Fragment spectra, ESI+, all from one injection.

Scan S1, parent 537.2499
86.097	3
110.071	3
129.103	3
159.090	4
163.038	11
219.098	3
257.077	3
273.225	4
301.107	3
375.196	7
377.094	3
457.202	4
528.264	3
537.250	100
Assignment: Losses from the precursor: C6H10O5 to 375.196. Small ions: 129.103 C6H13N2O+, 86.097 C5H12N+. Often a marker: 86.097 (leucine or isoleucine immonium); isomers are possible. Retention time: 3.9 min.

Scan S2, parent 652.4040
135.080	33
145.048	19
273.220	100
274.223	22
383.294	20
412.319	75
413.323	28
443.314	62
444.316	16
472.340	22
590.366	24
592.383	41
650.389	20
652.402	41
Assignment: Tentative composition C35H58NO10+. Retention time: 3.9 min.
Peak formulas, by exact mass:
135.080 = C9H11O+
145.048 = C6H9O4+
273.220 = C19H29O+
383.294 = C26H39O2+
412.319 = C27H42NO2+
443.314 = C28H43O4+
472.340 = C29H46NO4+
590.366 = C33H52NO8+
592.383 = C33H54NO8+
652.402 = C35H58NO10+ precursor

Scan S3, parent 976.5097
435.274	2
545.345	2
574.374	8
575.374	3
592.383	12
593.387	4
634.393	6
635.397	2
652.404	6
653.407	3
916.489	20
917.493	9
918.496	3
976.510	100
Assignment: Losses from the precursor: C2H4O2 to 916.489, C12H20O10 to 652.404. Retention time: 4.0 min.

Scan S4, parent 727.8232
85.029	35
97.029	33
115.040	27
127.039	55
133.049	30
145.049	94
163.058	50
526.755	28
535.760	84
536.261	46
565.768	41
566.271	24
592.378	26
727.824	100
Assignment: Losses from the precursor: C6H10O5 to 565.768. Small ions: 85.029 C4H5O2+. Retention time: 4.0 min.

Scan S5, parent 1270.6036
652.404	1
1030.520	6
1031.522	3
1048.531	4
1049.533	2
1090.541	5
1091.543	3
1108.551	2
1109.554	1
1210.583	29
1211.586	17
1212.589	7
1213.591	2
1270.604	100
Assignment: Ion C58H96NO29+, likely [M+H]+ of C58H95NO29; structure open. Class: Steroids and steroid derivatives. Retention time: 4.0 min.
Possible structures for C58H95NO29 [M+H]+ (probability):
Esculeoside A, CC(=O)OC1CC(COC2OC(CO)C(O)C(O)C2O)CNC12OC1CC3C4CCC5CC(OC6OC(CO)C(OC7OC(CO)C(O)C(OC8OCC(O)C(O)C8O)C7OC7OC(CO)C(O)C(O)C7O)C(O)C6O)CCC5(C)C4CCC3(C)C1C2C: 47%
CC(=O)OC1C(OC2OC(CO)C(O)C(O)C2O)C(C)CNC12OC1CC3C4CCC5CC(OC6OC(CO)C(OC7OC(CO)C(O)C(OC8OCC(O)C(O)C8O)C7OC7OC(CO)C(O)C(O)C7O)C(O)C6O)CCC5(C)C4CCC3(C)C1C2C: 9%
CC(=O)OC1CC(COC2OC(CO)C(O)C(O)C2O)CNC12OC1CC3C4CCC5CC(OC6OC(CO)C(OC7OC(CO)C(OC8OCC(O)C(O)C8O)C(O)C7OC7OC(CO)C(O)C(O)C7O)C(O)C6O)CCC5(C)C4CCC3(C)C1C2C: 9%
CC(=O)OC1CC(COC2OC(CO)C(O)C(O)C2O)CNC12OC1CC3C4CCC5CC(OC6OC(CO)C(OC7OC(CO)C(O)C(O)C7OC7OC(CO)C(O)C(OC8OCC(O)C(O)C8O)C7O)C(O)C6O)CCC5(C)C4CCC3(C)C1C2C: 6%
none of these: 29%
Peak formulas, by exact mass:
1031.522 = C47H83O24+
1049.533 = C47H85O25+
1090.541 = C52H84NO23+
1108.551 = C52H86NO24+
1210.583 = C56H92NO27+
1270.604 = C58H96NO29+ precursor

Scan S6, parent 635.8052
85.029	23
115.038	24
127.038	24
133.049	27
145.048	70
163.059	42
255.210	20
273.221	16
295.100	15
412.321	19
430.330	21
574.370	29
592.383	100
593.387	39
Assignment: Small ions: 85.029 C4H5O2+. Retention time: 4.0 min.

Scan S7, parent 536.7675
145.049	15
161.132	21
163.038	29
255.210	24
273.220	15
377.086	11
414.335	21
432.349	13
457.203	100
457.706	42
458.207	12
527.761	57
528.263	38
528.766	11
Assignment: Small ions: 161.132 C12H17+. Retention time: 4.1 min.

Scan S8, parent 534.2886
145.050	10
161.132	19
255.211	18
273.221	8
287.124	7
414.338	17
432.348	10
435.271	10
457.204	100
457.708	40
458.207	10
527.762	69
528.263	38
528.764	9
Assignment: Small ions: 161.132 C12H17+. Retention time: 4.1 min.

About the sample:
Source given for the study: food metagenome
MS platform: maXis
Preparation in this study: Standard ethanol extraction of food; C18 reversed-phase UHPLC, Bruker maXis Impact QTOF, positive polarity LC-MS/MS.
Study design: Untargeted LC-MS/MS profiling of many fruit, vegetable and mixed food items from the Global FoodOmics project, each extracted with ethanol. The design is a catalogue of different foods, with blanks and standard mixes.
This injection: material: Tomatoes_raw; extract: ethanol; method: C18 UHPLC, positive mode, maXis Impact
Title: GFOP - Food - plate26 fruit/veg mixed
